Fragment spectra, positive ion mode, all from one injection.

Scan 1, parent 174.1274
51.0229,65% <C4H3+>
52.0234,13%
63.0217,35% <C5H3+>
65.0382,75% <C5H5+>
67.0481,14%
75.0228,16%
77.0372,100% <C6H5+ (C6H11N lost)>
81.0544,12%
89.0367,29% <C7H5+ (C5H11N lost)>
91.0525,81% <C7H7+ (C5H9N lost)>
102.0458,16%
115.0516,70%
117.0564,30%
143.0700,18%
Result: Tentatively 2,2,4-Trimethyl-1,2-dihydroquinoline, CC1=CC(C)(C)Nc2ccccc21 (C12H15N, [M+H]+). tR 146 s.
Candidates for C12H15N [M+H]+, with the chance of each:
- 55% 2,2,4-Trimethyl-1,2-dihydroquinoline, CC1=CC(C)(C)Nc2ccccc21
- 45% something else

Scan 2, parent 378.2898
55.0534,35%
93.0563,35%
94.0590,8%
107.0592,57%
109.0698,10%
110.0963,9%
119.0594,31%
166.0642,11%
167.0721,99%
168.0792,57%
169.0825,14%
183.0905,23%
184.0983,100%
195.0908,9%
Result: Low-mass fragments fit 110.0963 C7H12N+, 55.0534 C4H7+. Formula candidates: C25H36N3+ (score 0.41, explains 84%). tR 147 s.

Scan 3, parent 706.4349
86.0952,48% <C5H12N+>
128.0298,38%
211.0715,68%
223.0684,31%
241.0411,55%
241.1117,55% <C6H17N4O6+>
324.1524,34%
347.2249,52%
375.2218,54%
393.2310,100%
435.2651,31%
462.2460,40%
480.2625,59%
481.2645,43%
Result: Likely formula C34H61N5O9 ([M+Na]+, ion C34H61N5NaO9+). This ion alone may not settle the call. tR 148 s.

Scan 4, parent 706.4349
128.0320,44% <C3H7NNaO3+>
211.0708,67%
239.0564,58%
241.0345,83%
241.0858,61% <C15H13O3+>
241.1204,50%
242.0370,42%
347.2210,100%
348.2350,43%
375.2192,44%
376.2189,44%
393.2354,94%
480.2610,100%
481.2625,77%
Result: Likely formula C34H61N5O9 ([M+Na]+, ion C34H61N5NaO9+). This ion alone may not settle the call. tR 148 s.

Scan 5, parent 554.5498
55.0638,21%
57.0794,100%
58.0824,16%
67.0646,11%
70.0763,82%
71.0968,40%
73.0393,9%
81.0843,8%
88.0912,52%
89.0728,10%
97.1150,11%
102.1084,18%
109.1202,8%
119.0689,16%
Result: Ion formula probably C35H72NO3+. A better scan would help confirm this. Much of the strong signal is not assigned to this ion. tR 150 s.

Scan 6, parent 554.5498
55.0537,8% <C4H7+>
57.0701,100% <C4H9+>
58.0685,7%
69.0703,11% <C5H9+>
70.0644,54%
71.0850,36% <C5H11+>
73.0263,5%
81.0707,5% <C6H9+>
83.0861,8% <C6H11+>
85.0998,12% <C6H13+>
88.0750,39%
89.0764,6%
97.0998,9% <C7H13+>
102.0905,15%
Result: Ion formula probably C35H72NO3+. tR 153 s.

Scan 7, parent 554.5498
55.0524,18% <C4H7+>
57.0694,100% <C4H9+>
58.0744,5%
69.0679,6%
70.0640,46%
71.0858,12% <C5H11+>
73.0255,3%
81.0698,3%
83.0827,3%
85.1014,8% <C6H13+>
88.0747,28%
95.0834,4%
102.0909,4%
106.0849,9%
Result: Ion formula probably C35H72NO3+. tR 155 s.

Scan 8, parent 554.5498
55.0535,23% <C4H7+>
57.0695,100% <C4H9+>
58.0717,5%
67.0530,8% <C5H7+>
69.0701,10% <C5H9+>
70.0652,55%
71.0859,30% <C5H11+>
81.0676,5%
83.0801,3%
85.1012,15% <C6H13+>
88.0743,38%
95.0842,8% <C7H11+>
102.0898,8%
106.0843,4%
Result: Ion formula probably C35H72NO3+. tR 155 s.

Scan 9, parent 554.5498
55.0538,16% <C4H7+>
57.0694,100% <C4H9+>
58.0708,10%
62.0580,4%
69.0692,9% <C5H9+>
70.0649,41%
71.0848,26% <C5H11+>
73.0275,6% <C3H5O2+>
83.0849,9% <C6H11+>
85.0985,6%
88.0746,31%
95.0851,9% <C7H11+>
102.0900,13%
106.0862,6%
Result: Ion formula probably C35H72NO3+. tR 157 s.

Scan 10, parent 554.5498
55.0537,21% <C4H7+>
57.0695,100% <C4H9+>
58.0666,8%
70.0647,54%
71.0846,59% <C5H11+>
73.0302,9%
81.0686,5% <C6H9+>
83.0831,8%
88.0750,41%
95.0836,10% <C7H11+>
98.0623,4%
102.0925,6%
311.2906,5% <C20H39O2+>
319.0442,4%
Result: Ion formula probably C35H72NO3+. tR 157 s.

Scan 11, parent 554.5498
55.0537,13% <C4H7+>
57.0697,100% <C4H9+>
58.0741,6%
67.0533,4%
68.0492,4%
69.0698,8% <C5H9+>
70.0644,40%
71.0843,31% <C5H11+>
73.0265,4% <C3H5O2+>
81.0704,8% <C6H9+>
85.1006,14% <C6H13+>
88.0749,42%
102.0912,4%
106.0864,6%
Result: Ion formula probably C35H72NO3+. tR 158 s.

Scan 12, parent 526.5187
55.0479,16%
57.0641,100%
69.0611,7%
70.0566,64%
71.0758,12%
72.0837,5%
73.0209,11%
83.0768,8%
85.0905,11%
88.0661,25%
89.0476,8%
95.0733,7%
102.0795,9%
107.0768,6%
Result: The ion is C33H68NO3+. A better scan would help confirm this. Much of the strong signal is not assigned to this ion. tR 158 s.

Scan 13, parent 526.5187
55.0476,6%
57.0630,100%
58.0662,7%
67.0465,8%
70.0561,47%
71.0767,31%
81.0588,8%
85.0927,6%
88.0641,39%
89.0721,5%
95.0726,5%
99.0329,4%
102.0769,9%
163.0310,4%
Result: The ion is C33H68NO3+. A better scan would help confirm this. Much of the strong signal is not assigned to this ion. tR 159 s.

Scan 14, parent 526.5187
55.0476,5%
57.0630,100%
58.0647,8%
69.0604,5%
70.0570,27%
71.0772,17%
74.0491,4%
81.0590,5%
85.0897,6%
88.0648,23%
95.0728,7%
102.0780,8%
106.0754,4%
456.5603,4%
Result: The ion is C33H68NO3+. A better scan would help confirm this. Much of the strong signal is not assigned to this ion. tR 159 s.

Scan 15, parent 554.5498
55.0528,6% <C4H7+>
57.0695,100% <C4H9+>
67.0536,4%
69.0692,7% <C5H9+>
70.0647,47%
71.0847,16% <C5H11+>
85.1006,16% <C6H13+>
88.0749,46%
89.0778,5%
95.0845,6% <C7H11+>
101.0561,4%
102.0888,16%
283.2572,4%
527.2039,4%
Result: Ion formula probably C35H72NO3+. tR 159 s.

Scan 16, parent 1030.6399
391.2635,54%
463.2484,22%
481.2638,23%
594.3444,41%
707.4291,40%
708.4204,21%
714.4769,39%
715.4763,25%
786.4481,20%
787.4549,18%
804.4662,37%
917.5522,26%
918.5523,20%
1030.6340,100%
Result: Tentatively Digyalipopeptide A, CC(C)CCCCCCCCCC1CC(=O)NC(CCC(=O)O)C(=O)NC(C(C)C)C(=O)NC(CC(=O)O)C(=O)NC(CC(C)C)C(=O)NC(C(C)C)C(=O)NC(CC(C)C)C(=O)NC(C(C)C)C(=O)O1 or a related isomer (C51H89N7O13, [M+Na]+). tR 160 s.

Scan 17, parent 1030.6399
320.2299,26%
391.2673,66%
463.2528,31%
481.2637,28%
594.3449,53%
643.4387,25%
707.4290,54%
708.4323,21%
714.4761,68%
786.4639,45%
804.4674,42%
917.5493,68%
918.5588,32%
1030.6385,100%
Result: Tentatively Digyalipopeptide A, CC(C)CCCCCCCCCC1CC(=O)NC(CCC(=O)O)C(=O)NC(C(C)C)C(=O)NC(CC(=O)O)C(=O)NC(CC(C)C)C(=O)NC(C(C)C)C(=O)NC(CC(C)C)C(=O)NC(C(C)C)C(=O)O1 or a related isomer (C51H89N7O13, [M+Na]+). tR 160 s.

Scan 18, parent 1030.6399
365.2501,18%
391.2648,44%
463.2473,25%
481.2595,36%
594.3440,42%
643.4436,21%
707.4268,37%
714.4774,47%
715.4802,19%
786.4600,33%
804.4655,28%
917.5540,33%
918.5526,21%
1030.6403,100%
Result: Likely formula C51H89N7O13 ([M+Na]+, ion C51H89N7NaO13+). tR 161 s.
Candidates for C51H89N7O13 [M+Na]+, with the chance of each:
- 17% Surfactin A, CC(C)CCCCCCCC1CC(=O)NC(CCC(=O)O)C(=O)NC(CC(C)C)C(=O)NC(CC(C)C)C(=O)NC(C(C)C)C(=O)NC(CC(=O)O)C(=O)NC(CC(C)C)C(=O)NC(CC(C)C)C(=O)O1
- 8% CCC(C)C1NC(=O)C(CC(C)C)NC(=O)C(CC(=O)O)NC(=O)C(C(C)C)NC(=O)C(CC(C)C)NC(=O)C(CC(C)C)NC(=O)C(CCC(=O)O)NC(=O)CC(CCCCCCCC(C)C)OC1=O
- 8% CCC(C)CCCCCCC1CC(=O)NC(CCC(=O)O)C(=O)NC(CC(C)C)C(=O)NC(CC(C)C)C(=O)NC(C(C)C)C(=O)NC(CC(=O)O)C(=O)NC(CC(C)C)C(=O)NC(CC(C)C)C(=O)O1
- 6% CCC(C)CCCCCCC1CC(=O)NC(CCC(=O)O)C(=O)NC(CC(C)C)C(=O)NC(CC(C)C)C(=O)NC(C(C)C)C(=O)NC(CC(=O)O)C(=O)NC(CC(C)C)C(=O)NC(C(C)CC)C(=O)O1
- 3% Gageostatin C, CCC(C)CC(C)CCCC=CC(=O)NC(CCC(=O)O)C(=O)NC(CC(C)C)C(=O)NC(CC(C)C)C(=O)NC(C(=O)NC(CC(=O)O)C(=O)NC(CC(C)C)C(=O)NC(CC(C)C)C(=O)O)C(C)C
- 58% something else

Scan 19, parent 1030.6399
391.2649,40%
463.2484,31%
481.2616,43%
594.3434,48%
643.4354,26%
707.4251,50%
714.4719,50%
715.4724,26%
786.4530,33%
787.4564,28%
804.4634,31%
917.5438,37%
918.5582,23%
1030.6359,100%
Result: Likely formula C51H89N7O13 ([M+Na]+, ion C51H89N7NaO13+). tR 161 s.
Candidates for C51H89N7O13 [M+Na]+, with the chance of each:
- 4% Surfactin A, CC(C)CCCCCCCC1CC(=O)NC(CCC(=O)O)C(=O)NC(CC(C)C)C(=O)NC(CC(C)C)C(=O)NC(C(C)C)C(=O)NC(CC(=O)O)C(=O)NC(CC(C)C)C(=O)NC(CC(C)C)C(=O)O1
- 4% CCC(C)C1NC(=O)C(CC(C)C)NC(=O)C(CC(=O)O)NC(=O)C(C(C)C)NC(=O)C(CC(C)C)NC(=O)C(CC(C)C)NC(=O)C(CCC(=O)O)NC(=O)CC(CCCCCCCC(C)C)OC1=O
- 3% Gageostatin C, CCC(C)CC(C)CCCC=CC(=O)NC(CCC(=O)O)C(=O)NC(CC(C)C)C(=O)NC(CC(C)C)C(=O)NC(C(=O)NC(CC(=O)O)C(=O)NC(CC(C)C)C(=O)NC(CC(C)C)C(=O)O)C(C)C
- 89% something else

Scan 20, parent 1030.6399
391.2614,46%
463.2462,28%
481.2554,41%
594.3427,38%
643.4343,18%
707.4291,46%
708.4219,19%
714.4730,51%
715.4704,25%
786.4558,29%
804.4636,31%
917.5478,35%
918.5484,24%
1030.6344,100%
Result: Likely formula C51H89N7O13 ([M+Na]+, ion C51H89N7NaO13+). tR 161 s.
Candidates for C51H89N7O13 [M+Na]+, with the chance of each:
- 4% Surfactin A, CC(C)CCCCCCCC1CC(=O)NC(CCC(=O)O)C(=O)NC(CC(C)C)C(=O)NC(CC(C)C)C(=O)NC(C(C)C)C(=O)NC(CC(=O)O)C(=O)NC(CC(C)C)C(=O)NC(CC(C)C)C(=O)O1
- 4% CCC(C)C1NC(=O)C(CC(C)C)NC(=O)C(CC(=O)O)NC(=O)C(C(C)C)NC(=O)C(CC(C)C)NC(=O)C(CC(C)C)NC(=O)C(CCC(=O)O)NC(=O)CC(CCCCCCCC(C)C)OC1=O
- 3% Gageostatin C, CCC(C)CC(C)CCCC=CC(=O)NC(CCC(=O)O)C(=O)NC(CC(C)C)C(=O)NC(CC(C)C)C(=O)NC(C(=O)NC(CC(=O)O)C(=O)NC(CC(C)C)C(=O)NC(CC(C)C)C(=O)O)C(C)C
- 89% something else

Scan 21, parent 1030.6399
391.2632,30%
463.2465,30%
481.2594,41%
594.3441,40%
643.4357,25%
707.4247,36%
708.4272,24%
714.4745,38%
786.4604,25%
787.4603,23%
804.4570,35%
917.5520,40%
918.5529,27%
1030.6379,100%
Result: Tentatively Digyalipopeptide A, CC(C)CCCCCCCCCC1CC(=O)NC(CCC(=O)O)C(=O)NC(C(C)C)C(=O)NC(CC(=O)O)C(=O)NC(CC(C)C)C(=O)NC(C(C)C)C(=O)NC(CC(C)C)C(=O)NC(C(C)C)C(=O)O1 or a related isomer (C51H89N7O13, [M+Na]+). tR 162 s.

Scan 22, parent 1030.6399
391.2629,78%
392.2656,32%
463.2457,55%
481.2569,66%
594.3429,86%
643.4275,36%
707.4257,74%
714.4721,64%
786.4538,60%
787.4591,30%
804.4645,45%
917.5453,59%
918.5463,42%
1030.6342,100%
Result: Tentatively Digyalipopeptide A, CC(C)CCCCCCCCCC1CC(=O)NC(CCC(=O)O)C(=O)NC(C(C)C)C(=O)NC(CC(=O)O)C(=O)NC(CC(C)C)C(=O)NC(C(C)C)C(=O)NC(CC(C)C)C(=O)NC(C(C)C)C(=O)O1 or a related isomer (C51H89N7O13, [M+Na]+). tR 162 s.

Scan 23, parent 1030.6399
320.2251,41% <C13H30N5O4+>
365.2477,35%
391.2619,29%
481.2543,37%
594.3441,33%
707.4220,43%
714.4683,61%
715.4683,33%
786.4505,46%
804.4627,36%
805.4623,33%
917.5425,59%
918.5527,29%
1030.6350,100% <C51H89N7NaO13+ precursor>
Result: Likely formula C51H89N7O13 ([M+Na]+, ion C51H89N7NaO13+). Class: Peptidomimetics. tR 163 s.
Candidates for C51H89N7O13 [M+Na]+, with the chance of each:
- 10% Surfactin A, CC(C)CCCCCCCC1CC(=O)NC(CCC(=O)O)C(=O)NC(CC(C)C)C(=O)NC(CC(C)C)C(=O)NC(C(C)C)C(=O)NC(CC(=O)O)C(=O)NC(CC(C)C)C(=O)NC(CC(C)C)C(=O)O1
- 3% CC(C)CCCCCCCCC1CC(=O)NC(CCC(=O)O)C(=O)NC(CC(C)C)C(=O)NC(CC(C)C)C(=O)NC(C(C)C)C(=O)NC(CC(=O)O)C(=O)NC(CC(C)C)C(=O)NC(C(C)C)C(=O)O1
- 3% CCC(C)CCCCCCCC1CC(=O)NC(CCC(=O)O)C(=O)NC(CC(C)C)C(=O)NC(CC(C)C)C(=O)NC(C(C)C)C(=O)NC(CC(=O)O)C(=O)NC(CC(C)C)C(=O)NC(C(C)C)C(=O)O1
- 84% something else

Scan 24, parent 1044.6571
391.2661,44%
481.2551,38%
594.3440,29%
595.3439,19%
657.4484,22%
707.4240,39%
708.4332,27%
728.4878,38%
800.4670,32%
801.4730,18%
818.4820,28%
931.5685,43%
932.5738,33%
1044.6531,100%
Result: [M+Na]+ of C52H91N7O13; probably Surfactin B, CC(C)CCCCCCCCC1CC(=O)NC(CCC(=O)O)C(=O)NC(CC(C)C)C(=O)NC(CC(C)C)C(=O)NC(C(C)C)C(=O)NC(CC(=O)O)C(=O)NC(CC(C)C)C(=O)NC(CC(C)C)C(=O)O1 or a near isomer. Class: Peptidomimetics. A better scan would help confirm this. tR 166 s.
Candidates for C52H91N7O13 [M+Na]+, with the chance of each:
- 14% Surfactin B, CC(C)CCCCCCCCC1CC(=O)NC(CCC(=O)O)C(=O)NC(CC(C)C)C(=O)NC(CC(C)C)C(=O)NC(C(C)C)C(=O)NC(CC(=O)O)C(=O)NC(CC(C)C)C(=O)NC(CC(C)C)C(=O)O1
- 6% CCC(C)CCCCCCCC1CC(=O)NC(CCC(=O)O)C(=O)NC(CC(C)C)C(=O)NC(CC(C)C)C(=O)NC(C(C)C)C(=O)NC(CC(=O)O)C(=O)NC(CC(C)C)C(=O)NC(CC(C)C)C(=O)O1
- 6% CCC(C)C1NC(=O)C(CC(C)C)NC(=O)C(CC(=O)O)NC(=O)C(C(C)C)NC(=O)C(CC(C)C)NC(=O)C(CC(C)C)NC(=O)C(CCC(=O)O)NC(=O)CC(CCCCCCCCC(C)C)OC1=O
- 5% Surfactin, CCCCCCCCCCCC1CC(=O)NC(CCC(=O)O)C(=O)NC(CC(C)C)C(=O)NC(CC(C)C)C(=O)NC(C(C)C)C(=O)NC(CC(=O)O)C(=O)NC(CC(C)C)C(=O)NC(CC(C)C)C(=O)O1
- 69% something else

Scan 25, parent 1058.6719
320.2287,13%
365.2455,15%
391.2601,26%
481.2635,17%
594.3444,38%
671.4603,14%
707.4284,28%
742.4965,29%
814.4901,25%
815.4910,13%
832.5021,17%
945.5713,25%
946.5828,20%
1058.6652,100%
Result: Tentatively CC(C)CCCCCCCCCCC1OC(=O)C(CC(C)C)NC(=O)C(CC(C)C)NC(=O)C(CC(=O)O)NC(=O)C(C(C)C)NC(=O)C(CC(C)C)NC(=O)C(CC(C)C)NC(=O)C(CCC(=O)O)NC1=O or a related isomer (C53H93N7O13, [M+Na]+). Class: Peptidomimetics. tR 169 s.

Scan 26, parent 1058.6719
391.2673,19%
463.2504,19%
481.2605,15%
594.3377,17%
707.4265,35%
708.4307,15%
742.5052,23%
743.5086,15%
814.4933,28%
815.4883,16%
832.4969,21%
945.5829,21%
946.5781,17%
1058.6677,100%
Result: Tentatively CC(C)CCCCCCCCCCC1OC(=O)C(CC(C)C)NC(=O)C(CC(C)C)NC(=O)C(CC(=O)O)NC(=O)C(C(C)C)NC(=O)C(CC(C)C)NC(=O)C(CC(C)C)NC(=O)C(CCC(=O)O)NC1=O or a related isomer (C53H93N7O13, [M+Na]+). Class: Peptidomimetics. tR 169 s.

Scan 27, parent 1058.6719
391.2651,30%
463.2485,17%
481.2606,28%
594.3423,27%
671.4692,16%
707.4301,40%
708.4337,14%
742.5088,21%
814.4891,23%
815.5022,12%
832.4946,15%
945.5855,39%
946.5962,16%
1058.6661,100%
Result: Tentatively CC(C)CCCCCCCCCCC1OC(=O)C(CC(C)C)NC(=O)C(CC(C)C)NC(=O)C(CC(=O)O)NC(=O)C(C(C)C)NC(=O)C(CC(C)C)NC(=O)C(CC(C)C)NC(=O)C(CCC(=O)O)NC1=O or a related isomer (C53H93N7O13, [M+Na]+). Class: Peptidomimetics. tR 169 s.

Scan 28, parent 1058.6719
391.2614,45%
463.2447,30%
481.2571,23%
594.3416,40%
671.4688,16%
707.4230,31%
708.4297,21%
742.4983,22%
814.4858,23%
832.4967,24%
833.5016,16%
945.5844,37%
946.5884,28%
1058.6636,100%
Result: Tentatively CC(C)CCCCCCCCCCC1OC(=O)C(CC(C)C)NC(=O)C(CC(C)C)NC(=O)C(CC(=O)O)NC(=O)C(C(C)C)NC(=O)C(CC(C)C)NC(=O)C(CC(C)C)NC(=O)C(CCC(=O)O)NC1=O or a related isomer (C53H93N7O13, [M+Na]+). Class: Peptidomimetics. tR 171 s.

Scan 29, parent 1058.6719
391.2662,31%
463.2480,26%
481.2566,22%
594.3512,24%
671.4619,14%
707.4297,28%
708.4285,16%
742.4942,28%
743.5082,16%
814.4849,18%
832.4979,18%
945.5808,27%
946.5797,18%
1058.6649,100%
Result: Tentatively CC(C)CCCCCCCCCCC1OC(=O)C(CC(C)C)NC(=O)C(CC(C)C)NC(=O)C(CC(=O)O)NC(=O)C(C(C)C)NC(=O)C(CC(C)C)NC(=O)C(CC(C)C)NC(=O)C(CCC(=O)O)NC1=O or a related isomer (C53H93N7O13, [M+Na]+). Class: Peptidomimetics. tR 171 s.

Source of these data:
Sample origin: Antarctic bacteria
Instrument: Agilent QTOF
Study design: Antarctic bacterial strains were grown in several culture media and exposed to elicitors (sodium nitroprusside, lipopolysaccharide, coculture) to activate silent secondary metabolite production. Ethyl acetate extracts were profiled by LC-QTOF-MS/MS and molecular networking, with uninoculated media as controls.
Medium: ISP4
Treatment: lipopolysaccharide (LPS)
Study: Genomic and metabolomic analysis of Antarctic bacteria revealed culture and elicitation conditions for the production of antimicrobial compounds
